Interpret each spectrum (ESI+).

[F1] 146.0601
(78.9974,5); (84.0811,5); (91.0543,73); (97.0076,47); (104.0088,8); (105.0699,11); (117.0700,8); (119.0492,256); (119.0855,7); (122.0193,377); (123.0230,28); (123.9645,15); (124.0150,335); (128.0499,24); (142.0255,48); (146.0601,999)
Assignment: Composition C9H8NO+; not identified further. Retention time: 156 s.

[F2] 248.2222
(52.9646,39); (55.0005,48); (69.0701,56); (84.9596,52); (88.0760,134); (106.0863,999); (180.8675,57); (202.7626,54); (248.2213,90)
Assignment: Likely formula C13H29NO3 ([M+H]+, ion C13H30NO3+). Likely class: Organonitrogen compounds. Retention time: 134 s.
Peak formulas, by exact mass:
248.2213 C13H30NO3+ precursor
106.0863 C4H12NO2+
88.0760 C4H10NO+
69.0701 C5H9+

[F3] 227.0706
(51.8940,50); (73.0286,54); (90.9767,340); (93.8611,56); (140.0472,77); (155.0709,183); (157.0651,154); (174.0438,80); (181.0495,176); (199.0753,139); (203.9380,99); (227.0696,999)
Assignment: Best ion formula, uncertain: C14H11O3+. A better scan would help confirm this. Retention time: 141 s.

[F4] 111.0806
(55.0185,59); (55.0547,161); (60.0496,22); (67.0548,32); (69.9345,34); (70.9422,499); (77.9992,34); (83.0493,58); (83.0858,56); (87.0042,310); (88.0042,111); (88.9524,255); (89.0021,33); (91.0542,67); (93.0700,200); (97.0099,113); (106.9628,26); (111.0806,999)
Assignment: Composition C7H11O+; not identified further. Retention time: 136 s.

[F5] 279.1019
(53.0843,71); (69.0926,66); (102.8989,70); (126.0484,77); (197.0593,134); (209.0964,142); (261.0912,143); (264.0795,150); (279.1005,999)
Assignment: Best ion formula, uncertain: C18H15O3+. Retention time: 140 s.

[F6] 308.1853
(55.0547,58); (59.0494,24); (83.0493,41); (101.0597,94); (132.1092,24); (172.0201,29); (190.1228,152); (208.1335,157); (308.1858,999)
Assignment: Best ion formula, uncertain: C17H26NO4+. Retention time: 152 s.
Peak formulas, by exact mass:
308.1858 C17H26NO4+ precursor
208.1335 C12H18NO2+
190.1228 C12H16NO+
101.0597 C5H9O2+
83.0493 C5H7O+
59.0494 C3H7O+
55.0547 C4H7+

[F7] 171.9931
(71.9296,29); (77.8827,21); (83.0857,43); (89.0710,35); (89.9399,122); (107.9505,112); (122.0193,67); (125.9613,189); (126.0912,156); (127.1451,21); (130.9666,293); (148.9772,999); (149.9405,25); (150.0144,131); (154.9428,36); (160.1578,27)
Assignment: Likely inorganic or metal-containing ion. Retention time: 118 s.

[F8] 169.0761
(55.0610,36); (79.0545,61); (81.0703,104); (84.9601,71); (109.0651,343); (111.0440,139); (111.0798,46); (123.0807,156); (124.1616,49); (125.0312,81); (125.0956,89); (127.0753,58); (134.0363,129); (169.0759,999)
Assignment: No confident formula. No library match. Retention time: 142 s.

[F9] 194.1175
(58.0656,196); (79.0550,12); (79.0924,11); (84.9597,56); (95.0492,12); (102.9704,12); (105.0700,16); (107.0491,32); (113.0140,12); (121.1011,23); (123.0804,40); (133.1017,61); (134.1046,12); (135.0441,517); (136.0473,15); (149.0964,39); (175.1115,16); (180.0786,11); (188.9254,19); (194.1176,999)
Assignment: Tentatively (4-carboxyphenyl)methyl-trimethylazanium, C[N+](C)(C)Cc1ccc(C(=O)O)cc1 (C11H16NO2, [M]+). Retention time: 155 s.
Peak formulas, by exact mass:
194.1176 C11H16NO2+ precursor
149.0964 C10H13O+ (loss of CH3NO)
135.0441 C8H7O2+ (loss of C3H9N)
133.1017 C10H13+ (loss of CH3NO2)
123.0804 C8H11O+ (loss of C3H5NO)
121.1011 C9H13+ (loss of C2H3NO2)
107.0491 C7H7O+ (loss of C4H9NO)
58.0656 C3H8N+
Possible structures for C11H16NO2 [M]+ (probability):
(4-carboxyphenyl)methyl-trimethylazanium, C[N+](C)(C)Cc1ccc(C(=O)O)cc1 0.55
(3-carboxyphenyl)methyl-trimethylazanium, C[N+](C)(C)Cc1cccc(C(=O)O)c1 0.06
something else 0.39

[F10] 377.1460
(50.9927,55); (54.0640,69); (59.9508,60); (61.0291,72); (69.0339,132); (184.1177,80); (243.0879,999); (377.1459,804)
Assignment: Tentatively Riboflavin, Cc1cc2nc3c(=O)[nH]c(=O)nc-3n(CC(O)C(O)C(O)CO)c2cc1C (C17H20N4O6, [M+H]+). Likely class: Pteridines and derivatives. Retention time: 148 s.
Peak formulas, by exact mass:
377.1459 C17H21N4O6+ precursor
243.0879 C12H11N4O2+
69.0339 C4H5O+
61.0291 C2H5O2+
Possible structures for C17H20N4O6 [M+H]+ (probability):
Riboflavin, Cc1cc2nc3c(=O)[nH]c(=O)nc-3n(CC(O)C(O)C(O)CO)c2cc1C 0.62
Cc1ccc2c(nc3c(=O)[nH]c(=O)nc-3n2CC(O)C(O)C(O)CO)c1C 0.16
Cc1ccc2nc3c(=O)[nH]c(=O)nc-3n(CC(O)C(O)C(O)CO)c2c1C 0.04
something else 0.18

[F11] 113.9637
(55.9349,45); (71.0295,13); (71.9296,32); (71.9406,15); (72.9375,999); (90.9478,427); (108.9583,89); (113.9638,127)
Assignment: Probably not a sample metabolite as such: iron adduct ion, FeC2H4NO+. Retention time: 153 s.

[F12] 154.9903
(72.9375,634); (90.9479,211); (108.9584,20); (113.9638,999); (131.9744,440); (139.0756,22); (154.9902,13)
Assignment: Likely inorganic or metal-containing ion. Retention time: 121 s.

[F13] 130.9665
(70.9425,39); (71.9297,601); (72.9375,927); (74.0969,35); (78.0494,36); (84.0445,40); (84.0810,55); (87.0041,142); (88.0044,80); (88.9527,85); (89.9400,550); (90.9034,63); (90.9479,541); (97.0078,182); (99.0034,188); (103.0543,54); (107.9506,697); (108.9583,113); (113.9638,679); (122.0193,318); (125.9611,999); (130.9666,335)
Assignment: Likely inorganic or metal-containing ion. Retention time: 137 s.

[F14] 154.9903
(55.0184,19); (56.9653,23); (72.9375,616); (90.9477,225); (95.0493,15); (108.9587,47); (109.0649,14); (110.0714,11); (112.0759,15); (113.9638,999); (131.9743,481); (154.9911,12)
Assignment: Likely inorganic or metal-containing ion. Retention time: 152 s.

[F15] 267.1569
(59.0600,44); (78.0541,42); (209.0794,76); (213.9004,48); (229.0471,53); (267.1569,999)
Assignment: Best ion formula, uncertain: C13H24NaO4+. A better scan would help confirm this. Retention time: 154 s.

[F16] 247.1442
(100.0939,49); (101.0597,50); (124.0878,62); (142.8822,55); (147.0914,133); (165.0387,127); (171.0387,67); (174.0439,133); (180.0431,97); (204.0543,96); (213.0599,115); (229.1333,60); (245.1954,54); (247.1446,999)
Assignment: Best ion formula, uncertain: C14H19N2O2+. Retention time: 142 s.

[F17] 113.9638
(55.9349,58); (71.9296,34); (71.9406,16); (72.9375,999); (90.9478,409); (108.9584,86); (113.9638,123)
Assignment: Likely inorganic or metal-containing ion. Retention time: 123 s.

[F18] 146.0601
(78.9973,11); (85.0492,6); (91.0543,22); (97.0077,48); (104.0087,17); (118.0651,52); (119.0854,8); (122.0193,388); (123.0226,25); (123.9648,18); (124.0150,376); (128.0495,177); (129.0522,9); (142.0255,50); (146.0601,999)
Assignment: Composition C9H8NO+; not identified further. Retention time: 122 s.

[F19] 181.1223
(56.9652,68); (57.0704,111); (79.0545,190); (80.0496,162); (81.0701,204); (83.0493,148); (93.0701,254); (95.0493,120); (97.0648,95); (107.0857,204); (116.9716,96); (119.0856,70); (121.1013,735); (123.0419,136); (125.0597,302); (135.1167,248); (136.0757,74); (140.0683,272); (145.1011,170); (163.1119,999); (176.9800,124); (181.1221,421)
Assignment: Likely formula C11H16O2 ([M+H]+, ion C11H17O2+). Retention time: 154 s.
Peak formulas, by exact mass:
181.1221 C11H17O2+ precursor
163.1119 C11H15O+ (loss of H2O)
145.1011 C11H13+ (loss of 2 H2O)
135.1167 C10H15+ (loss of CH2O2)
125.0597 C7H9O2+ (loss of C4H8)
121.1013 C9H13+ (loss of C2H4O2)
119.0856 C9H11+ (loss of C2H6O2)
107.0857 C8H11+ (loss of C3H6O2)
97.0648 C6H9O+ (loss of C5H8O)
95.0493 C6H7O+ (loss of C5H10O)
93.0701 C7H9+ (loss of C4H8O2)
83.0493 C5H7O+ (loss of C6H10O)
81.0701 C6H9+
79.0545 C6H7+
57.0704 C4H9+
Possible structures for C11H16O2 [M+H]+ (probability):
Dihydroactinidiolide, CC1(C)CCCC2(C)OC(=O)C=C12 0.30
4-(4-methylpent-3-enyl)-2,3-dihydropyran-6-one, CC(C)=CCCC1=CC(=O)OCC1 0.05
something else 0.65

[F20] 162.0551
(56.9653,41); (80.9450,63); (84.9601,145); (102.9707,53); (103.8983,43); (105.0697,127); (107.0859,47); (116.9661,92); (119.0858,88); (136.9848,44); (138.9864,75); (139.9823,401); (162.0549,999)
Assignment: Best ion formula, uncertain: C9H8NO2+. A better scan would help confirm this. Retention time: 137 s.

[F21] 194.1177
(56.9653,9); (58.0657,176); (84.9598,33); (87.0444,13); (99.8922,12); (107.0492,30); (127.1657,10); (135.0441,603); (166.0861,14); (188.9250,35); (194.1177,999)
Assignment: Tentatively (4-carboxyphenyl)methyl-trimethylazanium, C[N+](C)(C)Cc1ccc(C(=O)O)cc1 (C11H16NO2, [M]+). Retention time: 124 s.
Peak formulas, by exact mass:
194.1177 C11H16NO2+ precursor
135.0441 C8H7O2+ (loss of C3H9N)
107.0492 C7H7O+ (loss of C4H9NO)
58.0657 C3H8N+
Possible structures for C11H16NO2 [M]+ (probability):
(4-carboxyphenyl)methyl-trimethylazanium, C[N+](C)(C)Cc1ccc(C(=O)O)cc1 0.57
(3-carboxyphenyl)methyl-trimethylazanium, C[N+](C)(C)Cc1cccc(C(=O)O)c1 0.06
something else 0.37

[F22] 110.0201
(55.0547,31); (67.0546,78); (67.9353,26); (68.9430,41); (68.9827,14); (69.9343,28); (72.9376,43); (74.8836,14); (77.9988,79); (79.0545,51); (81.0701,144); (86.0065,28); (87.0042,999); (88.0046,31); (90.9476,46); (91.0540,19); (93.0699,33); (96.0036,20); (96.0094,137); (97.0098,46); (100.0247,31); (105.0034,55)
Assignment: Probably not a sample metabolite as such: magnesium adduct ion, MgC2H4N3O+. A better scan would help confirm this. Retention time: 135 s.

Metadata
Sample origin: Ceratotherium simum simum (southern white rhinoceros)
Acquired on: Q Exactive
This injection: method: C18 reverse phase, positive ESI, Q Exactive; extract: methanol-water (1:1); latitude and longitude as deposited: 32.88 N, 117.23 W; sex: female; health: healthy; setting: zoo; material: feces
Data set: SD Zoo - Rhino fecal samples 2019
